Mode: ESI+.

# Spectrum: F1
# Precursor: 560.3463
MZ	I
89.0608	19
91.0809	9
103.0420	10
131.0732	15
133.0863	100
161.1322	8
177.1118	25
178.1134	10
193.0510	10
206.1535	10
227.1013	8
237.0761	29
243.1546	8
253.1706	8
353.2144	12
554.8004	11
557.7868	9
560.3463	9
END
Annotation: Low-mass fragments fit 89.0608 C4H9O2+. Often a marker: 89.0608 (polyethylene glycol unit); isomers are possible. Observed at 213 s.

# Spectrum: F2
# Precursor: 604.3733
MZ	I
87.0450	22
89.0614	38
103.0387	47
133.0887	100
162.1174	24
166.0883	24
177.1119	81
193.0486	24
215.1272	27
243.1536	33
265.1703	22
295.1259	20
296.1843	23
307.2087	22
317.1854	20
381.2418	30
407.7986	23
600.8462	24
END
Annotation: Low-mass fragments fit 89.0614 C4H9O2+, 87.0450 C4H7O2+. Often a marker: 89.0614 (polyethylene glycol unit); isomers are possible. Observed at 217 s.

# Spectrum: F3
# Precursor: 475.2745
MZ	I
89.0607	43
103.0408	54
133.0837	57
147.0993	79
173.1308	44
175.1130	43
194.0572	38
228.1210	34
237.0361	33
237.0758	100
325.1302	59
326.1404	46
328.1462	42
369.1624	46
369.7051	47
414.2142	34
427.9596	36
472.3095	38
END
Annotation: Low-mass fragments fit 89.0607 C4H9O2+. Often a marker: 89.0607 (polyethylene glycol unit); isomers are possible. Observed at 234 s.

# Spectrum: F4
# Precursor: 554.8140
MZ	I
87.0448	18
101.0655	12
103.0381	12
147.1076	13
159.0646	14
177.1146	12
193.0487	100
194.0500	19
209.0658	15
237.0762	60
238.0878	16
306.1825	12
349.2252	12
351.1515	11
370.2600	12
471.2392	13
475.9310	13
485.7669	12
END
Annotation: Low-mass fragments fit 103.0381 C4H7O3+, 87.0448 C4H7O2+. Observed at 239 s.

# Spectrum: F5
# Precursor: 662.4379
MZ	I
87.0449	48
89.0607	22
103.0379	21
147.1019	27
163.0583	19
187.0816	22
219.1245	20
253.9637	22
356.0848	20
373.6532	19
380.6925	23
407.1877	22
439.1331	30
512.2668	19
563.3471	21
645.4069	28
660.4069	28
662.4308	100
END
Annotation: Losses from the precursor: NH3 to 645.4069. Low-mass fragments fit 103.0379 C4H7O3+, 89.0607 C4H9O2+, 87.0449 C4H7O2+. Often a marker: 89.0607 (polyethylene glycol unit); isomers are possible. Observed at 244 s.

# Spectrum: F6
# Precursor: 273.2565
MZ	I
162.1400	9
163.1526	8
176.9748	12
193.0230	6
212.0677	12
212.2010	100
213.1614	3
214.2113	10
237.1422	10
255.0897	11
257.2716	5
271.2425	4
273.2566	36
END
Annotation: Tentative composition C15H33N2O2+. This scan alone may not settle the call. Observed at 245 s.
Peak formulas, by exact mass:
- 212.2010 C13H26NO+ (C2H7NO lost)
- 273.2566 C15H33N2O2+ precursor

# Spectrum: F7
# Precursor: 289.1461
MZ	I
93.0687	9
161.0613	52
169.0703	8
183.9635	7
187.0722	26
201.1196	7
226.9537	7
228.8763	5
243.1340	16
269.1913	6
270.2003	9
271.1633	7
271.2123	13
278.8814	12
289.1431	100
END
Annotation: Composition C17H21O4+; not identified further. This scan alone may not settle the call. Observed at 247 s.

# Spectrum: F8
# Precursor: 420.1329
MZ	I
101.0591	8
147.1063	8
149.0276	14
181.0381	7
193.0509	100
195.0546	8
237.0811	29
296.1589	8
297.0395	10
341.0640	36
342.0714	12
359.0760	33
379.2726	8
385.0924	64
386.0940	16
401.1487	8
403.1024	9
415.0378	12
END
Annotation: Ion C20H22NO9+, likely [M+NH4]+ of C20H18O9; structure open. This scan alone may not settle the call. Observed at 250 s.
Possible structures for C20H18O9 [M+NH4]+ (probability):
- O=C(O)c1ccc(C(=O)OCCOC(=O)c2ccc(C(=O)OCCO)cc2)cc1: 49%
- O=C(O)c1cccc(C(=O)OCCOC(=O)c2ccc(C(=O)OCCO)cc2)c1: 4%
- other: 47%
Peak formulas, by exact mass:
- 101.0591 C5H9O2+
- 193.0509 C10H9O4+
- 341.0640 C18H13O7+ (C2H9NO2 lost)
- 359.0760 C18H15O8+ (C2H7NO lost)
- 385.0924 C20H17O8+ (H2O + NH3 lost)
- 403.1024 C20H19O9+ (NH3 lost)

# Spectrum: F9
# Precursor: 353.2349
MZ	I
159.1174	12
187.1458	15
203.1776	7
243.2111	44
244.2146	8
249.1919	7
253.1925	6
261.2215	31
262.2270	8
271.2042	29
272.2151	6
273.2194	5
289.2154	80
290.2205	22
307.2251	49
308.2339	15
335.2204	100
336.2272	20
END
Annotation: Tentative composition C20H33O5+. Observed at 270 s.
Peak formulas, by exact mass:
- 159.1174 C12H15+ (C8H18O5 lost)
- 187.1458 C14H19+ (C6H14O5 lost)
- 203.1776 C15H23+ (C5H10O5 lost)
- 243.2111 C18H27+ (C2H6O5 lost)
- 253.1925 C19H25+ (CH8O5 lost)
- 261.2215 C18H29O+ (C2H4O4 lost)
- 271.2042 C19H27O+ (CH6O4 lost)
- 273.2194 C19H29O+ (CH4O4 lost)
- 289.2154 C19H29O2+ (CH2O2 + H2O lost)
- 307.2251 C19H31O3+ (CH2O2 lost)
- 335.2204 C20H31O4+ (H2O lost)

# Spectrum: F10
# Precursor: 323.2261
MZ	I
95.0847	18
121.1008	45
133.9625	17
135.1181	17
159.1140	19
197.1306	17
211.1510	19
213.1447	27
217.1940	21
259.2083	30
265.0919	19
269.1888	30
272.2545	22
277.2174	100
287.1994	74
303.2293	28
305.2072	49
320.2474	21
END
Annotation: Losses from the precursor: CH2O2 + H2O to 259.2083. Low-mass fragments fit 135.1181 C10H15+. Observed at 295 s.

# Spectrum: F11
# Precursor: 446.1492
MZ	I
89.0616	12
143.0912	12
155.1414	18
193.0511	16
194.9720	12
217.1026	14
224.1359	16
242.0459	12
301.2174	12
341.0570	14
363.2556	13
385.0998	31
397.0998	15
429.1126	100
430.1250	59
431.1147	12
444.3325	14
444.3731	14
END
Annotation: Tentative composition C22H24NO9+. This scan alone may not settle the call. Much of the strong signal is not assigned to this ion. Observed at 306 s.

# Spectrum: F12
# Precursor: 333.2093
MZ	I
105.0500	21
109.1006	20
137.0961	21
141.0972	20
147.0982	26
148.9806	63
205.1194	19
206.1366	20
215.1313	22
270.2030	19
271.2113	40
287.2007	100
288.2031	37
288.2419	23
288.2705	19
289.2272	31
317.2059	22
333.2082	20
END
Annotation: Tentative composition C20H29O4+. This scan alone may not settle the call. Much of the strong signal is not assigned to this ion. Observed at 319 s.

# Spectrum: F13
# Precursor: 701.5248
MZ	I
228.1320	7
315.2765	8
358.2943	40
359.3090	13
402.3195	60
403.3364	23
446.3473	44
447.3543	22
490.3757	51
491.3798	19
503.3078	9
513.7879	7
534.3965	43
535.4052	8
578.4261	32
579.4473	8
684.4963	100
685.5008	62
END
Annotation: Losses from the precursor: NH3 to 684.4963. Candidate ion formulas, none certain: C45H69N2O4+ 0.16. Observed at 324 s.

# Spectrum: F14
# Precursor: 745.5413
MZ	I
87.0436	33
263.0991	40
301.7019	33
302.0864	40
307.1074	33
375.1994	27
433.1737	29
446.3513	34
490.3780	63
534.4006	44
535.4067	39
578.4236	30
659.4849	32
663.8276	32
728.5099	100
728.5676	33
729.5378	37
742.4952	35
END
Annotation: Losses from the precursor: NH3 to 728.5099. Low-mass fragments fit 87.0436 C4H7O2+. Observed at 326 s.

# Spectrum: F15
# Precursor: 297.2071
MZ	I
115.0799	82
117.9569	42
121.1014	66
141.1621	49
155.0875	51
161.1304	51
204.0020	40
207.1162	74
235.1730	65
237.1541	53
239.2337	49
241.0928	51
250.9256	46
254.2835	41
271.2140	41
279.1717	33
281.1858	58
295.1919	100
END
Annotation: Composition C15H30NaO4+; not identified further. Another ion of the same compound would help confirm this. Much of the strong signal is not assigned to this ion. Observed at 346 s.

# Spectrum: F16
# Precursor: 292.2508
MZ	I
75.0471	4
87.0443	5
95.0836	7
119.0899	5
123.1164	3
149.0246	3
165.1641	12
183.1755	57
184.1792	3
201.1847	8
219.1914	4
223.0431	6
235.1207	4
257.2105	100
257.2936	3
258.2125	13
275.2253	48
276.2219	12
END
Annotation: Likely the lipid MG 12:0 (C15H30O4, [M+NH4]+). Observed at 351 s.
Peak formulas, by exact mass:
- 87.0443 C4H7O2+
- 95.0836 C7H11+ (C8H23NO4 lost)
- 165.1641 C12H21+ (C3H13NO4 lost)
- 183.1755 C12H23O+ (C3H11NO3 lost)
- 201.1847 C12H25O2+ (C3H9NO2 lost)
- 257.2105 C15H29O3+ (H2O + NH3 lost)

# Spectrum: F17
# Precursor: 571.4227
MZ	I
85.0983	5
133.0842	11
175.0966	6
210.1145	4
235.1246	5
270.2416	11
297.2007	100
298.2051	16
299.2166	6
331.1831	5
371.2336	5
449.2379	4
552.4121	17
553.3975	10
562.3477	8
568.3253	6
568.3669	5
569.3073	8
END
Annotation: Likely the lipid MG 12:0 (C15H30O4, [2M+Na]+). Another ion of the same compound would help confirm this. Observed at 352 s.
Peak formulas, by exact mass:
- 175.0966 C8H15O4+
- 297.2007 C15H30NaO4+
- 299.2166 C15H32NaO4+

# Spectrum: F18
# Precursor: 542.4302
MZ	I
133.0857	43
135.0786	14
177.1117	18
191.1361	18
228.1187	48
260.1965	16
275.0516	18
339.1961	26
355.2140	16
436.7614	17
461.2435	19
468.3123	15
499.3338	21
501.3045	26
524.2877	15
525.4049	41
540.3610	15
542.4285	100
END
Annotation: Losses from the precursor: NH3 to 525.4049. Observed at 355 s.

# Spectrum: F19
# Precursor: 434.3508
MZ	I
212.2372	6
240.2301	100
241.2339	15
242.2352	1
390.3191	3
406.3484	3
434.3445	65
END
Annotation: Tentative composition C23H48NO6+. Observed at 359 s.
Possible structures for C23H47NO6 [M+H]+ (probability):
- CCCCCCCCCCCCN(C=O)CCOCCOCCOCCOCCO (in silico): 20%
- other: 80%
Peak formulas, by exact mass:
- 212.2372 C14H30N+
- 240.2301 C15H30NO+ (C8H18O5 lost)
- 434.3445 C23H48NO6+ precursor

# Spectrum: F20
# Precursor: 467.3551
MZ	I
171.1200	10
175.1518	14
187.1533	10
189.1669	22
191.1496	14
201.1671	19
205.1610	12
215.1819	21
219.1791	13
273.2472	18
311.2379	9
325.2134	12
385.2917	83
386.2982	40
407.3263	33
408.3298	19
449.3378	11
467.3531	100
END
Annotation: Tentative composition C31H47O3+. This scan alone may not settle the call. Observed at 370 s.

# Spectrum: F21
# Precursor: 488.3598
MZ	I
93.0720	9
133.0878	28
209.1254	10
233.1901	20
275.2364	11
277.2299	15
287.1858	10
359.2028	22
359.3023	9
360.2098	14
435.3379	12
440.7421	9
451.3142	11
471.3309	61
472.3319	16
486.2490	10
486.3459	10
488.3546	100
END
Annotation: Losses from the precursor: NH3 to 471.3309. Observed at 372 s.

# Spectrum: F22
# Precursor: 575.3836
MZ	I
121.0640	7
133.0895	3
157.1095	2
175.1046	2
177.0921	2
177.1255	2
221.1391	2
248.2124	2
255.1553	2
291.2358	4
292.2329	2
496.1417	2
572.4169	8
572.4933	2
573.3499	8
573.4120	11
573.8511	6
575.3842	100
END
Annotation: No annotation. Observed at 382 s.

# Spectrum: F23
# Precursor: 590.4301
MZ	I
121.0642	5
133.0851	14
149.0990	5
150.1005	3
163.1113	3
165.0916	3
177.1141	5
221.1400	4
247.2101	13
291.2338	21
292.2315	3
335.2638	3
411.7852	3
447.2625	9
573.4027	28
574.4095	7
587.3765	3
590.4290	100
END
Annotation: Ion C31H60NO9+, likely [M+NH4]+ of C31H56O9; structure open. This scan alone may not settle the call. Observed at 395 s.
Possible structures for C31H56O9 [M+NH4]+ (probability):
- CCCCCCC(C)(C)c1ccc(OCCOCCOCCOCCOCCOCCOCCOCCO)cc1: 13%
- CCCCCCCCCc1ccc(OCCOCCOCCOCCOCCOCCOCCOCCO)cc1: 13%
- other: 74%
Peak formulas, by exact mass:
- 121.0642 C8H9O+
- 163.1113 C11H15O+
- 165.0916 C10H13O2+
- 291.2338 C19H31O2+
- 447.2625 C22H39O9+ (C9H21N lost)
- 573.4027 C31H57O9+ (NH3 lost)
- 590.4290 C31H60NO9+ precursor

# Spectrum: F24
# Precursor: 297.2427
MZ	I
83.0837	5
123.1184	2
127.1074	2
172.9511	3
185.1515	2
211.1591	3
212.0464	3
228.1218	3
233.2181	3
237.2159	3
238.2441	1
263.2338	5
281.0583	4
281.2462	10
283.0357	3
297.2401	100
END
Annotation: Tentative composition C16H34NaO3+. Another ion of the same compound would help confirm this. Observed at 405 s.

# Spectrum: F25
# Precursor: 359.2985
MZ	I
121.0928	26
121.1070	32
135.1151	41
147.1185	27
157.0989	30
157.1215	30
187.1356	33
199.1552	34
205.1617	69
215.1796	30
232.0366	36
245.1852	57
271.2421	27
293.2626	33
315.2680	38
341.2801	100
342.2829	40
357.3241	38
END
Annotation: Composition C24H39O2+; not identified further. This scan alone may not settle the call. Much of the strong signal is not assigned to this ion. Observed at 407 s.

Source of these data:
Organism or sample type: Homo sapiens
Mass spectrometer: maXis
Preparation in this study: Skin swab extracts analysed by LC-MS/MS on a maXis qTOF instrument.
Sample metadata: material: skin swab extract
Data set: skin swabs
Repository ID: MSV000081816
